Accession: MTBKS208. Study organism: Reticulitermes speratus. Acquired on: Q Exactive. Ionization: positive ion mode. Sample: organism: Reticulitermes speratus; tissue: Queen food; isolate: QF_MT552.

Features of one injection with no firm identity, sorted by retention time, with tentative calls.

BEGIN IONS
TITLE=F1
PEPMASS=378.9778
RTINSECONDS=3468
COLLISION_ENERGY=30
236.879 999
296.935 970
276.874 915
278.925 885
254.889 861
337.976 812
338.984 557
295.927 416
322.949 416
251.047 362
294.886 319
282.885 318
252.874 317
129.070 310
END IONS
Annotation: Likely inorganic or metal-containing ion. (p = 0.80) The spectrum may be mixed.

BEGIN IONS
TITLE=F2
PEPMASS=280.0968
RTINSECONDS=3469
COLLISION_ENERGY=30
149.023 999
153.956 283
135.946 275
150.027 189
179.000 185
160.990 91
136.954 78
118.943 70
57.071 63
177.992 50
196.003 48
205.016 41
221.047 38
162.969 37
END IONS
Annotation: Tentative formulas, best first: C17H14NO3+ 0.15.

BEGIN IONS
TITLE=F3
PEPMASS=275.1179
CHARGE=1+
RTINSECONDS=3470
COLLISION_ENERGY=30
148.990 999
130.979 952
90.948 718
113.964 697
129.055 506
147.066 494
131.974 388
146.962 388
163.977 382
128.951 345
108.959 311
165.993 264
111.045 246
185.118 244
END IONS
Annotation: Reads as iron adduct ion (FeC11H25NO3+). (p = 0.91)

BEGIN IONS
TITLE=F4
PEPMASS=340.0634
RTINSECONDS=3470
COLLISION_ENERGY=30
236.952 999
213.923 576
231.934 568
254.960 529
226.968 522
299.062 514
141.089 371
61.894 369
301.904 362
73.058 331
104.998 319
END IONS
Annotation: Likely inorganic or metal-containing ion. (p = 0.80)

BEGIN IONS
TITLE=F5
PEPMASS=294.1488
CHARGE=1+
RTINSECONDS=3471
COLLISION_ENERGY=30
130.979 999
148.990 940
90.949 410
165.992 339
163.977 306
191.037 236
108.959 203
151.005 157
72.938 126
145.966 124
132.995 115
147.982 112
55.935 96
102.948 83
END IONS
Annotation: Reads as iron adduct ion (FeC12H30O4+). (p = 0.83)

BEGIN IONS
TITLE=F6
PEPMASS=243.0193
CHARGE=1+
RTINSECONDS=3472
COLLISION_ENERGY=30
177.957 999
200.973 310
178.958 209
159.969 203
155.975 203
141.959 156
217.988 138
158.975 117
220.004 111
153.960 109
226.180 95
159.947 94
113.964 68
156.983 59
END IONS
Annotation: Likely inorganic or metal-containing ion. (p = 0.80)

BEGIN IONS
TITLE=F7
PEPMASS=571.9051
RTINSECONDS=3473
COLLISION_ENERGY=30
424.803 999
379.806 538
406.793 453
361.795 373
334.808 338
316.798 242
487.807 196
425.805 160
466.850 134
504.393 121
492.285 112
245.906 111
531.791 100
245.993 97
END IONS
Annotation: Likely inorganic or metal-containing ion. (p = 0.80)

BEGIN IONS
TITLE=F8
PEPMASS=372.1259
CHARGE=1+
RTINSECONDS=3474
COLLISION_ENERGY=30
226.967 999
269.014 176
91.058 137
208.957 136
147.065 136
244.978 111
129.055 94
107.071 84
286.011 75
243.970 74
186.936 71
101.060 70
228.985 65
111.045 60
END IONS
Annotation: Not annotated.

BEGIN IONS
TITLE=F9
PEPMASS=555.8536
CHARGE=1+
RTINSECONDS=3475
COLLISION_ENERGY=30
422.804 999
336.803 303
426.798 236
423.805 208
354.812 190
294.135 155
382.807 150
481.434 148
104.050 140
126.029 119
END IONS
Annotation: Likely inorganic or metal-containing ion. (p = 0.65)

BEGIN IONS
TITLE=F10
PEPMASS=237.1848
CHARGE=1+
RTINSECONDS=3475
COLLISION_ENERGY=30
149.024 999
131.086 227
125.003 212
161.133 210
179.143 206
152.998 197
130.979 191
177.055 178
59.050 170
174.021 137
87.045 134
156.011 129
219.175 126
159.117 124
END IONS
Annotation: Losses from the precursor: H2O to 219.175. C15H25O2+; most likely C15H24O2 as [M+H]+. No structure assigned. Some main peaks are unassigned, so the spectrum may be mixed.

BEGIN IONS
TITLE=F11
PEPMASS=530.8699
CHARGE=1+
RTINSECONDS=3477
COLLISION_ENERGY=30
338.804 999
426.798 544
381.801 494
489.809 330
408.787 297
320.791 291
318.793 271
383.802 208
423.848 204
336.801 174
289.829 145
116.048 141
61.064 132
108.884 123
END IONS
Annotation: Likely inorganic or metal-containing ion. (p = 0.80)

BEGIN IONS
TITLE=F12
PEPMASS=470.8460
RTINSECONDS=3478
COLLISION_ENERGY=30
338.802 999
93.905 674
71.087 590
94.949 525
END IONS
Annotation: Likely inorganic or metal-containing ion. (p = 0.65)

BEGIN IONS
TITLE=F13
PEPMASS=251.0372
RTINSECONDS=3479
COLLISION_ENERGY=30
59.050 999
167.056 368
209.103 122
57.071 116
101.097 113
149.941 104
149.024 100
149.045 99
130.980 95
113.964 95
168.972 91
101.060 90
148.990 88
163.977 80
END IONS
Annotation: No annotation. The spectrum may be mixed.

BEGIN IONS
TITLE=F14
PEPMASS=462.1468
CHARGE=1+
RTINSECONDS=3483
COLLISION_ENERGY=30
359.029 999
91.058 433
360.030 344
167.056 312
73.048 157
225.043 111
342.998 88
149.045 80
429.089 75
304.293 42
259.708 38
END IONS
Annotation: Likely siloxane background ion. (p = 0.95)

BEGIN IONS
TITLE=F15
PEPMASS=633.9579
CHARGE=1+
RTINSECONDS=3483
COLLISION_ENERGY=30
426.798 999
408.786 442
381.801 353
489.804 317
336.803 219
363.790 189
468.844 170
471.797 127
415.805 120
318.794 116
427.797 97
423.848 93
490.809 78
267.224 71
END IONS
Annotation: Likely inorganic or metal-containing ion. (p = 0.80)

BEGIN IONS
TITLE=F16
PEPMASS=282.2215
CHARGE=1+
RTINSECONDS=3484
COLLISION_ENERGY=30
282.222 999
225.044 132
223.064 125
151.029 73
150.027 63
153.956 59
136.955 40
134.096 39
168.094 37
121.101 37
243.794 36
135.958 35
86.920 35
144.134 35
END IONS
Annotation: Likely siloxane background ion. A better scan would help confirm this. (p = 0.93)

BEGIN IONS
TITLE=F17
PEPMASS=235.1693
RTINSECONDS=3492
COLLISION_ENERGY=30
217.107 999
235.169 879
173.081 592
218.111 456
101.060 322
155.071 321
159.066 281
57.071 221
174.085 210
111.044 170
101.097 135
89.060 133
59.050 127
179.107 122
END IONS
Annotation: Losses from the precursor: C4H8 to 179.107. Tentative composition C15H23O2+. The call may need more than this one scan. Some main peaks are unassigned, so the spectrum may be mixed.

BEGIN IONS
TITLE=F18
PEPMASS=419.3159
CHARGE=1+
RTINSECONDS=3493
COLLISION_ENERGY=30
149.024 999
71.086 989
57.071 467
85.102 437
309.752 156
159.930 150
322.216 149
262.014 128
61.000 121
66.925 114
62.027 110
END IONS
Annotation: C26H43O4+; most likely C26H42O4 as [M+H]+. No structure assigned. Class: Benzene and substituted derivatives. (p = 0.95).
Possible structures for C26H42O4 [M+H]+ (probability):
  Diisononyl phthalate, CC(C)CCCCCCOC(=O)c1ccccc1C(=O)OCCCCCCC(C)C (0.30)
  Bis(3,5,5-trimethylhexyl) phthalate, CC(CCOC(=O)c1ccccc1C(=O)OCCC(C)CC(C)(C)C)CC(C)(C)C (0.05)
  bis(2,4-dimethylheptyl) benzene-1,2-dicarboxylate, CCCC(C)CC(C)COC(=O)c1ccccc1C(=O)OCC(C)CC(C)CCC (0.03)
  something else (0.62)

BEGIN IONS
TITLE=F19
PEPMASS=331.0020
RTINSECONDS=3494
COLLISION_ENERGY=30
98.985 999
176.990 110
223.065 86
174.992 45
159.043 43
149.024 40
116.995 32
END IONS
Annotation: Likely inorganic or metal-containing ion. A better scan would help confirm this. (p = 0.78)

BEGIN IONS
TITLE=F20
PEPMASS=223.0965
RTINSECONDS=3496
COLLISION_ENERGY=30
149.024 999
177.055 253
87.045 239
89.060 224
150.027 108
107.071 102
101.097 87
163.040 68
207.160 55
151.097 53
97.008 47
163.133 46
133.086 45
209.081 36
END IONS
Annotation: Losses from the precursor: C2H6O to 177.055. [M+H]+ of C12H14O4, probably Diethyl phthalate, CCOC(=O)c1ccccc1C(=O)OCC. Class: Benzene and substituted derivatives. (p = 0.85).
Possible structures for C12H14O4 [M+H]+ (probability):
  Diethyl phthalate, CCOC(=O)c1ccccc1C(=O)OCC (0.85)
  something else (0.15)

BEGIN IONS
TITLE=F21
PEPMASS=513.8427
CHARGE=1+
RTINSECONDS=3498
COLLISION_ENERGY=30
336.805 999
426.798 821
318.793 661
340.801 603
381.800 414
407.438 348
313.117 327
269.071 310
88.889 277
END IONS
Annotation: Likely inorganic or metal-containing ion. (p = 0.80)

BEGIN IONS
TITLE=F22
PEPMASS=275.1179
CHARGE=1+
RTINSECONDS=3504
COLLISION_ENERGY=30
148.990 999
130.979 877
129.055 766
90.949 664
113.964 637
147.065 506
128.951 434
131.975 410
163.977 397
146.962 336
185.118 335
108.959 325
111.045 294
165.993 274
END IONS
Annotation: Reads as iron adduct ion (FeC11H25NO3+). (p = 0.91)

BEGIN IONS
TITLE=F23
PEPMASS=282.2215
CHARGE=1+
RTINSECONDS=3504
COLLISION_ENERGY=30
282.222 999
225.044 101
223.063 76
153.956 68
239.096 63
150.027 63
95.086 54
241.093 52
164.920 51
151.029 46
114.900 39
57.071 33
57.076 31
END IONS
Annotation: Likely siloxane background ion. (p = 0.95)

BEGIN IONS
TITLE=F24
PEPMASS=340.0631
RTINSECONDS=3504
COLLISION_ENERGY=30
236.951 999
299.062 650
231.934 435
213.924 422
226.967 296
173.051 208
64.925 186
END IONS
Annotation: Likely inorganic or metal-containing ion. (p = 0.80)

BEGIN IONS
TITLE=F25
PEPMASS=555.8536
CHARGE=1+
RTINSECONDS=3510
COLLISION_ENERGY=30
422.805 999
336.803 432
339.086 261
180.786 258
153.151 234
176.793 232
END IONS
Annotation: Likely inorganic or metal-containing ion. (p = 0.65)

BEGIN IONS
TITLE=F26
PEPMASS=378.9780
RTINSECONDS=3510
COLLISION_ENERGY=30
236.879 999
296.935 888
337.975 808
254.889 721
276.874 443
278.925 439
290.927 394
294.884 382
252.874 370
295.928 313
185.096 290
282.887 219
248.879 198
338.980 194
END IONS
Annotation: Likely inorganic or metal-containing ion. (p = 0.80) The spectrum may be mixed.

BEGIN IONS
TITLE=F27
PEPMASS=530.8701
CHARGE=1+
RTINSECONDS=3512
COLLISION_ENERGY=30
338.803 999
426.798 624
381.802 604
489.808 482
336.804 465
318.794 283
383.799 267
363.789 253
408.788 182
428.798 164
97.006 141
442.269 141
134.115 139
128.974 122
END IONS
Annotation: Likely inorganic or metal-containing ion. (p = 0.80)

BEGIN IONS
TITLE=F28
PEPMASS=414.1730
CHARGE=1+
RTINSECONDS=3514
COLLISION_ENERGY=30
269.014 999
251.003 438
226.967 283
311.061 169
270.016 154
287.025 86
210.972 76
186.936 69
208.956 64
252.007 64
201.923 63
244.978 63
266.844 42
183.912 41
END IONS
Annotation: Reads as iron adduct ion (FeC16H38O6S+). (p = 0.77)

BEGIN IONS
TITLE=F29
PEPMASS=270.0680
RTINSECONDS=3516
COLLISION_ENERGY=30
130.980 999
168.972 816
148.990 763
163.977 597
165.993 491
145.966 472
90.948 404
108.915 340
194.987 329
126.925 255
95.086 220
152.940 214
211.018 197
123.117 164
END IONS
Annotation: Unassigned.
